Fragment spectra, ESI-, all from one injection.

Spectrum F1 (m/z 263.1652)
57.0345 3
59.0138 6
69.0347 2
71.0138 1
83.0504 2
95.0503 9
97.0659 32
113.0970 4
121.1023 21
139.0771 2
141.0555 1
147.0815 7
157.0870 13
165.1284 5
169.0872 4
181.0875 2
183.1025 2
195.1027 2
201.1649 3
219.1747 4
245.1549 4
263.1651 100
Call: Fragments: 157.0870 C8H13O3-, 121.1023 C9H13-, 97.0659 C6H9O-, 95.0503 C6H7O-. Tentatively the lipid FA 16:4;O (C16H24O3, [M-H]-). Confidence 0.77. Energy setting: 27.5.

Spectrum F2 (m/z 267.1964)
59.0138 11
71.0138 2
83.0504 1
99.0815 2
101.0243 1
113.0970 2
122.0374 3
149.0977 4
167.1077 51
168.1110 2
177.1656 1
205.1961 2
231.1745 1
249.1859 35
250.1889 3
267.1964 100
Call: Tentatively the lipid FA 16:2;O (C16H28O3, [M-H]-). Confidence 0.70. Energy setting: 27.5.

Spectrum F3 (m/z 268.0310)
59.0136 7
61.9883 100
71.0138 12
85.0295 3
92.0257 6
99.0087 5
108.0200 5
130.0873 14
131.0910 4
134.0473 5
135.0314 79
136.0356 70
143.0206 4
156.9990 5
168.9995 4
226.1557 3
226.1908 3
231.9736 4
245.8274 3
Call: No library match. No confident formula. Small ions: 135.0314 C5H3N4O-, 59.0136 C2H3O2-. Energy setting: 27.5.

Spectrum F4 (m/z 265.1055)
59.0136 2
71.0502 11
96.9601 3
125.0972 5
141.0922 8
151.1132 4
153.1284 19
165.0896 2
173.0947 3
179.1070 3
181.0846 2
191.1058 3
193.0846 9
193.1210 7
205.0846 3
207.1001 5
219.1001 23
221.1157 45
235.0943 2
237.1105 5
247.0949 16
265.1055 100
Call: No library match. No confident formula. Mass differences fit H2O to 247.0949, CO to 237.1105, CO2 to 221.1157, CH2O2 to 219.1001. Small ions: 141.0922 C8H13O2-, 125.0972 C8H13O-, 71.0502 C4H7O-. Energy setting: 27.5.

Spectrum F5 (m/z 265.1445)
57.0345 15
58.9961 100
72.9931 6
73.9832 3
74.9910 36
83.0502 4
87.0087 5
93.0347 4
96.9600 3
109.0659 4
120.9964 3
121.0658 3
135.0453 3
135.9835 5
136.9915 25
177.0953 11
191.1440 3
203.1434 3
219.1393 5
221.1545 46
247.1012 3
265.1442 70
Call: Fragments: 221.1545 C14H21O2-, 87.0087 C3H3O3-, 72.9931 C2HO3-, 57.0345 C3H5O-. Composition C15H21O4-; not identified further. Much of the strong signal is not assigned to this ion. Energy setting: 27.5.

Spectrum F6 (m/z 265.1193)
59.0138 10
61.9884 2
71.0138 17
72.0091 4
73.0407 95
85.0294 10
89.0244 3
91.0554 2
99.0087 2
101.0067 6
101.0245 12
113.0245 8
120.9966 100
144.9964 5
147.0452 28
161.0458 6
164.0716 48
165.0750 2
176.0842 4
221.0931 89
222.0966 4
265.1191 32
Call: Composition C13H17N2O4-; not identified further. Likely class: Carboxylic acids and derivatives. Confidence 0.99. Energy setting: 27.5.

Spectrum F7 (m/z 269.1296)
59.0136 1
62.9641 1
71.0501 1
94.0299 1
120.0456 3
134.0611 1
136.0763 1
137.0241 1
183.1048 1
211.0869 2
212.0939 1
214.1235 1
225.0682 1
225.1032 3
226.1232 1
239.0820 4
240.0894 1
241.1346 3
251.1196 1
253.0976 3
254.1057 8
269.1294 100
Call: Fragments: 241.1346 C15H17N2O-, 225.1032 C14H13N2O-, 120.0456 C7H6NO-. Ion C16H17N2O2-, likely [M-H]- of C16H18N2O2; structure open. Energy setting: 27.5.

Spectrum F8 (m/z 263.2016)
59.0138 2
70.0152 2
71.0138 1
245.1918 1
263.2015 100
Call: Ion C17H27O2-, likely [M-H]- of C17H28O2; structure open. Confidence 0.87. Energy setting: 27.5.

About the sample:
Organism listed for the study: Lycium chinense
Acquired on: Q Exactive
Title: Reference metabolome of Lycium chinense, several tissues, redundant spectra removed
